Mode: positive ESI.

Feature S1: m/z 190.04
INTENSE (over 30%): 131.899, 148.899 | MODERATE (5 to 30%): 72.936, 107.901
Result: Likely inorganic or metal-containing ion. Eluted at 3.7 min.

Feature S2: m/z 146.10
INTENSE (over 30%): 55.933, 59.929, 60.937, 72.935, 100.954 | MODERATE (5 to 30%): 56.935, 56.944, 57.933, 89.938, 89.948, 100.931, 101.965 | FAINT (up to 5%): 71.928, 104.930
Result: Likely inorganic or metal-containing ion. Eluted at 3.7 min.

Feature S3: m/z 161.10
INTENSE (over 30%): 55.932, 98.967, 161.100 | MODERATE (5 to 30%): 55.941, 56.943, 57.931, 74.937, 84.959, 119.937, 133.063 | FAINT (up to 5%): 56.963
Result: Likely inorganic or metal-containing ion. The spectrum may be mixed. Eluted at 3.7 min.

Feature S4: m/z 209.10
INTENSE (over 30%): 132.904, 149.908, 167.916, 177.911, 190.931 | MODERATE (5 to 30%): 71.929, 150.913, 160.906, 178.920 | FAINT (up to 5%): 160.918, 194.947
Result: Likely inorganic or metal-containing ion. Eluted at 3.7 min.

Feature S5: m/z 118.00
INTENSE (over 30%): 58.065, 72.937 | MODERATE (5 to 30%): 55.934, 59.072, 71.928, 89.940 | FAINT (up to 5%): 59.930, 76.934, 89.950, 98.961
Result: Likely inorganic or metal-containing ion. Eluted at 3.7 min.

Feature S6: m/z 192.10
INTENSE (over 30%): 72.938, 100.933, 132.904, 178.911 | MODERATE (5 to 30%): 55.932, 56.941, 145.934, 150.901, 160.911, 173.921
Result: Likely inorganic or metal-containing ion. A better scan would help confirm this. Eluted at 3.7 min.

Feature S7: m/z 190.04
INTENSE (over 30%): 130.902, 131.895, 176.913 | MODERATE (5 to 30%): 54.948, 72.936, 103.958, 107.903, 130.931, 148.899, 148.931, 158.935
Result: Likely inorganic or metal-containing ion. Eluted at 3.7 min.

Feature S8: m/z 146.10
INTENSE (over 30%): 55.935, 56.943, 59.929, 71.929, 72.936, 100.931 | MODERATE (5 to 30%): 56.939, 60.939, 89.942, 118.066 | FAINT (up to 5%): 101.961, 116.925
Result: Likely inorganic or metal-containing ion. Eluted at 3.7 min.

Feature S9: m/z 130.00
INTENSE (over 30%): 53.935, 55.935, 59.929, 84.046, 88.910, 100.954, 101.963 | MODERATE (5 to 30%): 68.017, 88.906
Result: Likely inorganic or metal-containing ion. Eluted at 3.7 min.

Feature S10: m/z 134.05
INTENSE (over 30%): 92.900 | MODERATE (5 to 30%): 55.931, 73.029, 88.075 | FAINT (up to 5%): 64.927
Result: Likely inorganic or metal-containing ion. A better scan would help confirm this. Eluted at 3.7 min.

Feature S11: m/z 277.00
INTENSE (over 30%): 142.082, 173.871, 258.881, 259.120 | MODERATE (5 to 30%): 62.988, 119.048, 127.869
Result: Likely inorganic or metal-containing ion. A better scan would help confirm this. Eluted at 3.7 min.

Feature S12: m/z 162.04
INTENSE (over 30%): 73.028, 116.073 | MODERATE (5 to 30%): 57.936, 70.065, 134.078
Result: Not annotated. Eluted at 3.7 min.

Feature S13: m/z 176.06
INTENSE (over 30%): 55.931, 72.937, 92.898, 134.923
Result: Likely inorganic or metal-containing ion. A better scan would help confirm this. Eluted at 3.7 min.

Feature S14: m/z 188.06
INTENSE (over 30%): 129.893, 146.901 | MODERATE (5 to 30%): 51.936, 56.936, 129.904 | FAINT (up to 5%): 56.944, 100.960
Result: Likely inorganic or metal-containing ion. Eluted at 3.7 min.

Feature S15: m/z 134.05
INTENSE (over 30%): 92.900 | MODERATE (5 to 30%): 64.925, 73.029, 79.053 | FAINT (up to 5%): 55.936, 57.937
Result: Likely inorganic or metal-containing ion. Eluted at 3.7 min.

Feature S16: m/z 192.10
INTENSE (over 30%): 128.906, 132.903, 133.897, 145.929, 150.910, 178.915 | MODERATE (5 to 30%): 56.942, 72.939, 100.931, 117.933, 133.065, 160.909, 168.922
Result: Likely inorganic or metal-containing ion. A better scan would help confirm this. Eluted at 3.7 min.

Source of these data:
MS platform: ABI Sciex 5600 TripleTOF
Study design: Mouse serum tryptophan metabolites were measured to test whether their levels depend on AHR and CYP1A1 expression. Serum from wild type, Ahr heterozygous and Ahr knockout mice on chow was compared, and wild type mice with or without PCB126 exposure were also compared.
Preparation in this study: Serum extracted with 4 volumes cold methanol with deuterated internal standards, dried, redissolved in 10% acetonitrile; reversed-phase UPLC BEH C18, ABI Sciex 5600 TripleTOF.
Run type: standard
This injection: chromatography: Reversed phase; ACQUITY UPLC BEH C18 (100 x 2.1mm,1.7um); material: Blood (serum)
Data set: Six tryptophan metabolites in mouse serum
